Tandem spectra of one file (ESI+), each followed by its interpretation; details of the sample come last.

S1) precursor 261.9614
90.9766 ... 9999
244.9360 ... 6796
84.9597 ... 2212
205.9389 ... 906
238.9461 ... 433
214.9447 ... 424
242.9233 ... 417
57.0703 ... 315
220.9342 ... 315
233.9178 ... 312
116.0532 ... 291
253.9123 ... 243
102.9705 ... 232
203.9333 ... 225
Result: Likely inorganic or metal-containing ion. Eluted at 258 s.

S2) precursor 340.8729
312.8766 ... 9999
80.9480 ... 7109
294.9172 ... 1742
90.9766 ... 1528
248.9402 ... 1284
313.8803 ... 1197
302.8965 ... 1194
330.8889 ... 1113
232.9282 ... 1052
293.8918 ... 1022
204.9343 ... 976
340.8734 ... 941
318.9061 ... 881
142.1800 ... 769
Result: Likely inorganic or metal-containing ion. Eluted at 265 s.

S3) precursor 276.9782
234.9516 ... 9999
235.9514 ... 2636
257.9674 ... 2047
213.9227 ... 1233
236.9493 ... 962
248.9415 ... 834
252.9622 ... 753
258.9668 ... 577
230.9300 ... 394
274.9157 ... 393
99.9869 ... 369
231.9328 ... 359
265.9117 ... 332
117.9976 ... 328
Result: Likely inorganic or metal-containing ion. Eluted at 272 s.

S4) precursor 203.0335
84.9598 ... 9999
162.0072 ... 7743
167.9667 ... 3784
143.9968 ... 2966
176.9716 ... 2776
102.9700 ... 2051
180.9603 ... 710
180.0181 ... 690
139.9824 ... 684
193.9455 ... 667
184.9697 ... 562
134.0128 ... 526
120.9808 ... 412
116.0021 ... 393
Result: Likely inorganic or metal-containing ion. Eluted at 275 s.

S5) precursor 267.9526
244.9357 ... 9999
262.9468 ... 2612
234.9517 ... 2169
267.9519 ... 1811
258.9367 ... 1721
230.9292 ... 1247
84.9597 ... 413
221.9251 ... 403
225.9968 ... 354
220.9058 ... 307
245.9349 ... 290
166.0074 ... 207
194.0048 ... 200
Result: Likely inorganic or metal-containing ion. Eluted at 280 s.

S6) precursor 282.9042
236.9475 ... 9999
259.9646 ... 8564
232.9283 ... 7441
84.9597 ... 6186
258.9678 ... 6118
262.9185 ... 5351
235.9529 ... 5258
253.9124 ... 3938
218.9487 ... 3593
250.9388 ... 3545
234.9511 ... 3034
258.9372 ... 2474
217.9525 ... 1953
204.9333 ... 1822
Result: Likely inorganic or metal-containing ion. Eluted at 292 s.

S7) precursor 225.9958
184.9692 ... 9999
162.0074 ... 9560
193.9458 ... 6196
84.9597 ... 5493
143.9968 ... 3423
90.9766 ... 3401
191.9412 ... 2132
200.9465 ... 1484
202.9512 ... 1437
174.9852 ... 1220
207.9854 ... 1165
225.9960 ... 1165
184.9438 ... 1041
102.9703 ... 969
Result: Likely inorganic or metal-containing ion. Eluted at 297 s.

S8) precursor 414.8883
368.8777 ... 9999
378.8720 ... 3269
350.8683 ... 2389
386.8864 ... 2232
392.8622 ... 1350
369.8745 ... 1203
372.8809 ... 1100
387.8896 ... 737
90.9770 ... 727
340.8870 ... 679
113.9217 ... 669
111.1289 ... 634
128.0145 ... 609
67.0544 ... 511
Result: Likely inorganic or metal-containing ion. Eluted at 307 s.

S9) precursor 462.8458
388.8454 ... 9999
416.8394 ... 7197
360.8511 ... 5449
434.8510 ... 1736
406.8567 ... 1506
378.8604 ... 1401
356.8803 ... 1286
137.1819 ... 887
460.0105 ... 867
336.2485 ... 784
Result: Likely inorganic or metal-containing ion. Eluted at 308 s.

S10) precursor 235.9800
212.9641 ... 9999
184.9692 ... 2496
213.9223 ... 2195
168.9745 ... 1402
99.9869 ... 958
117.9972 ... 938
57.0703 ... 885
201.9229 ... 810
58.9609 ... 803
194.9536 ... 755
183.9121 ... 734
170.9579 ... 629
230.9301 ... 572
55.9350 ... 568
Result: Likely inorganic or metal-containing ion. Eluted at 316 s.

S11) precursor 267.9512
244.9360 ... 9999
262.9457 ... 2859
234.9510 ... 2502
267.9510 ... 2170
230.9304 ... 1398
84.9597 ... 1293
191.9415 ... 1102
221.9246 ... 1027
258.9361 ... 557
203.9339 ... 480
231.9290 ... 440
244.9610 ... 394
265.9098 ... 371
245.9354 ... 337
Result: Likely inorganic or metal-containing ion. Eluted at 318 s.

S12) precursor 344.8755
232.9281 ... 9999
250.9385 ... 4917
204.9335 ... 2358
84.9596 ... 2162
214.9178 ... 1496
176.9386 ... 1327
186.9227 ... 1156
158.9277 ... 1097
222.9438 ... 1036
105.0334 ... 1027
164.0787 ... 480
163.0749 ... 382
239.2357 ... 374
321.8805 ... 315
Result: Likely inorganic or metal-containing ion. Eluted at 322 s.

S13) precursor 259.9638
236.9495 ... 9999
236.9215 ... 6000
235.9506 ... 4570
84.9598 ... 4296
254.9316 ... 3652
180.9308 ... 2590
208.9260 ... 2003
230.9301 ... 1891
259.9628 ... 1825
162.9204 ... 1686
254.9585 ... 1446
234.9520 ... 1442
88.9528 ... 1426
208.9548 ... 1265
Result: Likely inorganic or metal-containing ion. Eluted at 323 s.

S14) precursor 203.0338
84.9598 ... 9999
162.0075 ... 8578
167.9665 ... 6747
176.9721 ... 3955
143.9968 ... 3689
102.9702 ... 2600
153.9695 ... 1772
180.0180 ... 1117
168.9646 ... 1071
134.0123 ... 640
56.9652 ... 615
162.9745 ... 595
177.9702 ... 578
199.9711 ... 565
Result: Likely inorganic or metal-containing ion. Eluted at 345 s.

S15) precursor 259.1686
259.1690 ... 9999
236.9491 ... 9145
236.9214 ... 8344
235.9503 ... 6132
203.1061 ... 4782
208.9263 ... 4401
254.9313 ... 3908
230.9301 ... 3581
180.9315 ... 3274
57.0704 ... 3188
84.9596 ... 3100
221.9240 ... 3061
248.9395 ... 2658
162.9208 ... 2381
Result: Tentative composition C17H23O2+. This ion alone may not settle the call. Much of the strong signal is not assigned to this ion. Eluted at 358 s.

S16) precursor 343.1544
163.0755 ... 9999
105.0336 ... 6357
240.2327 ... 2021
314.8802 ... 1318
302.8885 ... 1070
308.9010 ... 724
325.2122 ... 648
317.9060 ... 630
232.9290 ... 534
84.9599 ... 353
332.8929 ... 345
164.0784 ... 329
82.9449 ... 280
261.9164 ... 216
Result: Tentative formulas, best first: C20H23O5+ 0.27. Eluted at 392 s.

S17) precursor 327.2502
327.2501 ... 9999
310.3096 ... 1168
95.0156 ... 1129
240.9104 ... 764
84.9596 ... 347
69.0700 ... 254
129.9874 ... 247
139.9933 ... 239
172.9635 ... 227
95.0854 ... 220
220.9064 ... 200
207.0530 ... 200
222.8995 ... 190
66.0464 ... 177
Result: Tentative composition C17H36NaO4+. This ion alone may not settle the call. Eluted at 397 s.

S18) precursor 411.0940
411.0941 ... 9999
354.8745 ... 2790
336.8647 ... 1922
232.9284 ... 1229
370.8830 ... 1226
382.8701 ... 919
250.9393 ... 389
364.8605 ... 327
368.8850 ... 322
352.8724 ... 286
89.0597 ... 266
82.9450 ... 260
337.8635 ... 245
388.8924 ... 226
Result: Not annotated. Eluted at 400 s.

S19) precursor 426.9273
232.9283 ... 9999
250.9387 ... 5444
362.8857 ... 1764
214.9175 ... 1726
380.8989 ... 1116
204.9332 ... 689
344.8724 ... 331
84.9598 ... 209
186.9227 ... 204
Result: Likely inorganic or metal-containing ion. Eluted at 407 s.

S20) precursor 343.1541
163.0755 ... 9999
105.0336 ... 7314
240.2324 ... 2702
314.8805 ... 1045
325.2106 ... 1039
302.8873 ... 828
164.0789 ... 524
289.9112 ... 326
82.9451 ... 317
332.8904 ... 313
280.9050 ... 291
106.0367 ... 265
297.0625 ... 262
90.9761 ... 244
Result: Tentative formulas, best first: C20H23O5+ 0.27. Eluted at 428 s.

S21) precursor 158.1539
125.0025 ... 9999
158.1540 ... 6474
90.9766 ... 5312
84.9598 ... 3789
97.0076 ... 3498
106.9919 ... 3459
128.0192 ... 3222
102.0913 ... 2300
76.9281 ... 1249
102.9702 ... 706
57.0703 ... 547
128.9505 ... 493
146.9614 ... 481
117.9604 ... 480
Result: Tentative composition C9H20NO+. The call may need more than this one scan. Much of the strong signal is not assigned to this ion. Eluted at 434 s.

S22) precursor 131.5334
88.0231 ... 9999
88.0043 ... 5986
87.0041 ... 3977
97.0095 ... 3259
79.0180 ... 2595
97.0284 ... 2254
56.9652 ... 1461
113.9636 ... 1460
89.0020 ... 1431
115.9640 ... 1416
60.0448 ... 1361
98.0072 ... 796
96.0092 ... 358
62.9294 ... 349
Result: Unknown. Eluted at 446 s.

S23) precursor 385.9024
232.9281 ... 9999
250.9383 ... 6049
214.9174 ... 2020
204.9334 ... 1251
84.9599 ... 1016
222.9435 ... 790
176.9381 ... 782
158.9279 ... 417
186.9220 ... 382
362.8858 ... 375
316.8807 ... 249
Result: Likely inorganic or metal-containing ion. Eluted at 455 s.

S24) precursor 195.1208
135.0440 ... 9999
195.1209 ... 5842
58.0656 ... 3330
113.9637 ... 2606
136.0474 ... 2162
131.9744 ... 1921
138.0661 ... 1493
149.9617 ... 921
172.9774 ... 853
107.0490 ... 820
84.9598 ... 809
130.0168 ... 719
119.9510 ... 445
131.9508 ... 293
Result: [M]+ of C11H16NO2; best candidate, uncertain: (4-carboxyphenyl)methyl-trimethylazanium, C[N+](C)(C)Cc1ccc(C(=O)O)cc1. The selected precursor is its M+1 isotope peak. Eluted at 457 s.

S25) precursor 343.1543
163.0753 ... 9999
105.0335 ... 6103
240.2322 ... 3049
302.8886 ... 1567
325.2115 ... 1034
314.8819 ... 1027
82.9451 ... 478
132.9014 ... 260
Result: [M+H]+ of C20H22O5; best candidate, uncertain: Di(propylene glycol) dibenzoate, CC(COCC(C)OC(=O)c1ccccc1)OC(=O)c1ccccc1. This scan alone may not settle the call. Eluted at 459 s.
Possible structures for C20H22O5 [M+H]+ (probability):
Di(propylene glycol) dibenzoate, CC(COCC(C)OC(=O)c1ccccc1)OC(=O)c1ccccc1 (0.54)
3-(3-benzoyloxypropoxy)propyl benzoate, O=C(OCCCOCCCOC(=O)c1ccccc1)c1ccccc1 (0.16)
2-(2-benzoyloxypropoxy)propyl benzoate, CC(COC(=O)c1ccccc1)OCC(C)OC(=O)c1ccccc1 (0.11)
3-(2-benzoyloxypropoxy)propyl benzoate, CC(COCCCOC(=O)c1ccccc1)OC(=O)c1ccccc1 (0.07)
something else (0.12)
Assigned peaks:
163.0753: C10H11O2+
105.0335: C7H5O+

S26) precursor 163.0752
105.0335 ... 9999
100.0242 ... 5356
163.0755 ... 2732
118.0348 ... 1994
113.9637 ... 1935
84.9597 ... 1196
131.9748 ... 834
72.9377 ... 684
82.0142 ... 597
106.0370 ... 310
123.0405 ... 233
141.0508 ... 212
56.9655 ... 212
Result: Composition C10H11O2+; not identified further. Eluted at 466 s.

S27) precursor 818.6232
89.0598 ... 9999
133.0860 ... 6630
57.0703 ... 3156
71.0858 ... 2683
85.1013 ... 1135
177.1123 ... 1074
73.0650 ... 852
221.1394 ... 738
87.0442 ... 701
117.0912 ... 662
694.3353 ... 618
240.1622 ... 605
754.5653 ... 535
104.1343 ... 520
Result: Tentatively CCCCCCCCCCCCCCCOCCOCCOCCOCCOCCOCCOCCOCCOCCOCCOCCOCCOCCO or a related isomer (C41H84O14, [M+NH4]+). Eluted at 475 s.
Possible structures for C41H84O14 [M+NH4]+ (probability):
CCCCCCCCCCCCCCCOCCOCCOCCOCCOCCOCCOCCOCCOCCOCCOCCOCCOCCO (0.51)
something else (0.49)
Assigned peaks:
754.5653: C39H80NO12+
221.1394: C10H21O5+
177.1123: C8H17O4+
133.0860: C6H13O3+
117.0912: C6H13O2+
89.0598: C4H9O2+
87.0442: C4H7O2+
85.1013: C6H13+
73.0650: C4H9O+
71.0858: C5H11+
57.0703: C4H9+

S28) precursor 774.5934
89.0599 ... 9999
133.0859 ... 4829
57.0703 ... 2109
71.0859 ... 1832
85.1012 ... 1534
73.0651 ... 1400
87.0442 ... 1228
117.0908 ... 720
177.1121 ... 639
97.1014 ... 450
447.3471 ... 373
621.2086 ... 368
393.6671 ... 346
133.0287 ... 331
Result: Tentatively CCCCCCCCCCCCCCCOCCOCCOCCOCCOCCOCCOCCOCCOCCOCCOCCOCCO or a related isomer (C39H80O13, [M+NH4]+). Likely class: Organooxygen compounds. Eluted at 476 s.
Possible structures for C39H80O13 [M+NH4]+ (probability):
CCCCCCCCCCCCCCCOCCOCCOCCOCCOCCOCCOCCOCCOCCOCCOCCOCCO (0.56)
something else (0.44)
Assigned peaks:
177.1121: C8H17O4+
133.0859: C6H13O3+
117.0908: C6H13O2+
97.1014: C7H13+
89.0599: C4H9O2+
87.0442: C4H7O2+
85.1012: C6H13+
73.0651: C4H9O+
71.0859: C5H11+
57.0703: C4H9+

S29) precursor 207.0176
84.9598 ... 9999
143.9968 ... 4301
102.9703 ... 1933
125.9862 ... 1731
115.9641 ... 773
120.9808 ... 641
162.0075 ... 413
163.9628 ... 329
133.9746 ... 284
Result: Likely inorganic or metal-containing ion. Eluted at 484 s.

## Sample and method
MS platform: Q Exactive
Study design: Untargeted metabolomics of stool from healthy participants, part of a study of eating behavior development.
Run type: standard
Method: C18 RP-UHPLC, Q Exactive, positive mode
Project: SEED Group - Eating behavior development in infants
Tags: Metabolomics
